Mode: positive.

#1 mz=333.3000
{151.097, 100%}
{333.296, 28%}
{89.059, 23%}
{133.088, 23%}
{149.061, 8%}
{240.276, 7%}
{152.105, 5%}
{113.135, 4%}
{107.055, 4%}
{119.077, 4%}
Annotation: [M+H]+ of C19H40O4; a weak lead is 2-[2-(2-tridecoxyethoxy)ethoxy]ethanol, CCCCCCCCCCCCCOCCOCCOCCO or something close to it. Eluted at 407 s.
Fragment ions: 333.296 C19H41O4+ precursor; 151.097 C6H15O4+
Structure candidates for C19H40O4 [M+H]+, most likely first: 2-[2-(2-tridecoxyethoxy)ethoxy]ethanol, CCCCCCCCCCCCCOCCOCCOCCO, p=41%; not listed, p=59%

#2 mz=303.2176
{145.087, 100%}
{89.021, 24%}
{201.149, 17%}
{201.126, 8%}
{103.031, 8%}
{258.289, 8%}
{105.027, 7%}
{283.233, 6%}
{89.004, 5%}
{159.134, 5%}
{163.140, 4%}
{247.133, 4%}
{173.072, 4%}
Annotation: Ion C16H31O5+, likely [M+H]+ of C16H30O5; structure open. This scan alone may not settle the call. Eluted at 407 s.
Fragment ions: 201.149 C11H21O3+; 201.126 C14H17O+; 145.087 C7H13O3+
Structure candidates for C16H30O5 [M+H]+, most likely first: dibutyl 2-butoxybutanedioate, CCCCOC(=O)CC(OCCCC)C(=O)OCCCC, p=25%; bis(2-methylpropyl) 2-(2-methylpropoxy)butanedioate, CC(C)COC(=O)CC(OCC(C)C)C(=O)OCC(C)C, p=6%; not listed, p=69%

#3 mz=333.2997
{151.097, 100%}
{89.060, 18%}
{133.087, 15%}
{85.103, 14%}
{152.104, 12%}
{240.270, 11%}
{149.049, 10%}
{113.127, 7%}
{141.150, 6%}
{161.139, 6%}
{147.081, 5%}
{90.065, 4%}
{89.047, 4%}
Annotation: Low-mass fragments fit 161.139 C6H17N4O+, 89.060 C4H9O2+. Often a marker: 89.060 (polyethylene glycol unit); isomers are possible. Candidate ion formulas, none certain: C19H41O4+ (score 0.16, explains 38%). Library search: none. Eluted at 408 s.

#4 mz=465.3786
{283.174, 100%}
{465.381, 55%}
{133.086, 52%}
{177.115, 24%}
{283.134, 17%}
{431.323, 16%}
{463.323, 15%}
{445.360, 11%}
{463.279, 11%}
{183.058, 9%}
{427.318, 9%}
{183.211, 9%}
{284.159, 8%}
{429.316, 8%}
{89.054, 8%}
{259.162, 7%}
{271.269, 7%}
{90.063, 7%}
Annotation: Best ion formula, uncertain: C25H53O7+. Eluted at 408 s.
Fragment ions: 465.381 C25H53O7+ precursor; 283.174 C12H27O7+; 183.211 C13H27+
Structure candidates for C25H52O7 [M+H]+, most likely first: CCCCCCCCCCCCCOCCOCCOCCOCCOCCOCCO, p=20%; CCCCCCCCC(CCCC)OCCOCCOCCOCCOCCOCCO, p=8%; CCCCCCCC(CCCCC)OCCOCCOCCOCCOCCOCCO, p=6%; CCCCCCC(CCCCC)COCCOCCOCCOCCOCCOCCO, p=4%; CCCCCCCCCCCCCCOCCOCCOCCOCCOCC(O)CO, p=4%; not listed, p=58%

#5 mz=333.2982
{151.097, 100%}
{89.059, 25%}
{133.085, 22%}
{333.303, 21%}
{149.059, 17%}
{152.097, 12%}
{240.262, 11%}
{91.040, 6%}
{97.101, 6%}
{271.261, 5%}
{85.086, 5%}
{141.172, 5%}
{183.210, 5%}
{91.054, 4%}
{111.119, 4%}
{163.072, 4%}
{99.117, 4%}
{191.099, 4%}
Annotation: [M+H]+ of C19H40O4; a weak lead is 2-[2-(2-tridecoxyethoxy)ethoxy]ethanol, CCCCCCCCCCCCCOCCOCCOCCO or something close to it. Eluted at 409 s.
Fragment ions: 333.303 C19H41O4+ precursor; 271.261 C17H35O2+; 183.210 C13H27+; 151.097 C6H15O4+; 99.117 C7H15+; 97.101 C7H13+; 91.054 C7H7+; 91.040 C3H7O3+
Structure candidates for C19H40O4 [M+H]+, most likely first: 2-[2-(2-tridecoxyethoxy)ethoxy]ethanol, CCCCCCCCCCCCCOCCOCCOCCO, p=41%; not listed, p=59%

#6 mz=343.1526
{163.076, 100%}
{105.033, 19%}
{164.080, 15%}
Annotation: Likely Di(propylene glycol) dibenzoate, CC(COCC(C)OC(=O)c1ccccc1)OC(=O)c1ccccc1 or a close isomer (C20H22O5, [M+H]+). This scan alone may not settle the call. Eluted at 410 s.
Fragment ions: 163.076 C10H11O2+; 105.033 C7H5O+
Structure candidates for C20H22O5 [M+H]+, most likely first: Di(propylene glycol) dibenzoate, CC(COCC(C)OC(=O)c1ccccc1)OC(=O)c1ccccc1, p=42%; 2-(2-benzoyloxypropoxy)propyl benzoate, CC(COC(=O)c1ccccc1)OCC(C)OC(=O)c1ccccc1, p=6%; 3-(3-benzoyloxypropoxy)propyl benzoate, O=C(OCCCOCCCOC(=O)c1ccccc1)c1ccccc1, p=4%; not listed, p=48%

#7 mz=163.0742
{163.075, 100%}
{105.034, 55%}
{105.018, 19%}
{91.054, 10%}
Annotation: Best ion formula, uncertain: C10H11O2+. May be an in-source fragment. Eluted at 411 s.
Fragment ions: 163.075 C10H11O2+ precursor; 105.034 C7H5O+; 91.054 C7H7+

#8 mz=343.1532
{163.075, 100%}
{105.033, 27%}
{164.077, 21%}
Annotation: [M+H]+ of C20H22O5; best candidate, uncertain: Di(propylene glycol) dibenzoate, CC(COCC(C)OC(=O)c1ccccc1)OC(=O)c1ccccc1. Eluted at 411 s.
Fragment ions: 163.075 C10H11O2+; 105.033 C7H5O+
Structure candidates for C20H22O5 [M+H]+, most likely first: Di(propylene glycol) dibenzoate, CC(COCC(C)OC(=O)c1ccccc1)OC(=O)c1ccccc1, p=61%; 2-(2-benzoyloxypropoxy)propyl benzoate, CC(COC(=O)c1ccccc1)OCC(C)OC(=O)c1ccccc1, p=11%; 3-(3-benzoyloxypropoxy)propyl benzoate, O=C(OCCCOCCCOC(=O)c1ccccc1)c1ccccc1, p=10%; 2-(1-benzoyloxypropan-2-yloxy)propyl benzoate, CC(COC(=O)c1ccccc1)OC(C)COC(=O)c1ccccc1, p=9%; not listed, p=9%

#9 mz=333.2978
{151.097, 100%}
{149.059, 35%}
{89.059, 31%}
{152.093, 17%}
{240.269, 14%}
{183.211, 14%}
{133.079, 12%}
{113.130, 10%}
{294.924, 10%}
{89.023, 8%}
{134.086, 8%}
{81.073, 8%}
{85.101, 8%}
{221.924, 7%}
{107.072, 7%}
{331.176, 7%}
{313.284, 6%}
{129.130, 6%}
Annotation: Ion C19H41O4+, likely [M+H]+ of C19H40O4; structure open. Eluted at 411 s.
Fragment ions: 183.211 C13H27+; 151.097 C6H15O4+; 89.023 C3H5O3+; 85.101 C6H13+
Structure candidates for C19H40O4 [M+H]+, most likely first: 2-[2-(2-tridecoxyethoxy)ethoxy]ethanol, CCCCCCCCCCCCCOCCOCCOCCO, p=41%; 2-[2-(2-tridecan-5-yloxyethoxy)ethoxy]ethanol, CCCCCCCCC(CCCC)OCCOCCOCCO, p=5%; 2-[2-(2-tridecan-6-yloxyethoxy)ethoxy]ethanol, CCCCCCCC(CCCCC)OCCOCCOCCO, p=4%; 2-[2-[2-(2-pentyloctoxy)ethoxy]ethoxy]ethanol, CCCCCCC(CCCCC)COCCOCCOCCO, p=4%; not listed, p=46%

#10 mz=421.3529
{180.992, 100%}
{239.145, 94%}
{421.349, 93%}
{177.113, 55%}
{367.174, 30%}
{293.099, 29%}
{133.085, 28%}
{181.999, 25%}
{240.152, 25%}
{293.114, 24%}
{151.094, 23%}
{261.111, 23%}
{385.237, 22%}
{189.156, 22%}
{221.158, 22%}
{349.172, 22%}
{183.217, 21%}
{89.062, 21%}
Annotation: Best ion formula, uncertain: C23H49O6+. This scan alone may not settle the call. Much of the strong signal is not assigned to this ion. Eluted at 415 s.

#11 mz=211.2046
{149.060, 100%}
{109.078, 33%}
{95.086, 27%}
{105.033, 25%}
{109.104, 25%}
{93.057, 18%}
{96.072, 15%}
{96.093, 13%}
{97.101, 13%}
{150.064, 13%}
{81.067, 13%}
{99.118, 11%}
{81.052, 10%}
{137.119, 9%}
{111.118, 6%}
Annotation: The ion is C14H27O+. This scan alone may not settle the call. Much of the strong signal is not assigned to this ion. Eluted at 416 s.

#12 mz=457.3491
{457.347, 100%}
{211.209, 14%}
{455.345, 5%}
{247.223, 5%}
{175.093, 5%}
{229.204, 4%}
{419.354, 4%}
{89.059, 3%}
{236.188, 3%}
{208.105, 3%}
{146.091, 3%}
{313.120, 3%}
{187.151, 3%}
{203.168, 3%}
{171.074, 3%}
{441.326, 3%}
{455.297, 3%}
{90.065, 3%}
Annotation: Low-mass fragments fit 89.059 C4H9O2+. Often a marker: 89.059 (polyethylene glycol unit); isomers are possible. Formula: undetermined. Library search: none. Eluted at 417 s.

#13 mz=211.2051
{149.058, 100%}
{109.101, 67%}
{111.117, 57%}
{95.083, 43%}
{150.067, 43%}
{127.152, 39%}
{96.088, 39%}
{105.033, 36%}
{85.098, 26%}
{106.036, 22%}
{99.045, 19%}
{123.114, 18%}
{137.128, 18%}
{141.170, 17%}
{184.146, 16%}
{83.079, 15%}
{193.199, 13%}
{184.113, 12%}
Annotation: The ion is C14H27O+. This scan alone may not settle the call. Much of the strong signal is not assigned to this ion. Eluted at 418 s.

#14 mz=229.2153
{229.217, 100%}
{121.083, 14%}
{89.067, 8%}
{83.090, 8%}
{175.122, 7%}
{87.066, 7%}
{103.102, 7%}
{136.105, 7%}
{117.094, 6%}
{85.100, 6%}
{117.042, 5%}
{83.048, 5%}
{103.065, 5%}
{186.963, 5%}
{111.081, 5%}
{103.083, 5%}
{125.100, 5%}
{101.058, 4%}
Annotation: The ion is C14H29O2+. This scan alone may not settle the call. Eluted at 419 s.

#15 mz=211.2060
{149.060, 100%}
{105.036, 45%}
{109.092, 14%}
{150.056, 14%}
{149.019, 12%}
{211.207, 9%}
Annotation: The ion is C14H27O+. This scan alone may not settle the call. Much of the strong signal is not assigned to this ion. Eluted at 421 s.

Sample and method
Species: Homo sapiens
Mass spectrometer: maXis
Study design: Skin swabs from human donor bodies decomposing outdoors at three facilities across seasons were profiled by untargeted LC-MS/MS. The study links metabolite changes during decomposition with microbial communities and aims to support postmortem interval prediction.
Extract: 80% methanol
Material: skin swab
Treatment: decomposition of donor body outdoors
Clinical group: deceased
Method: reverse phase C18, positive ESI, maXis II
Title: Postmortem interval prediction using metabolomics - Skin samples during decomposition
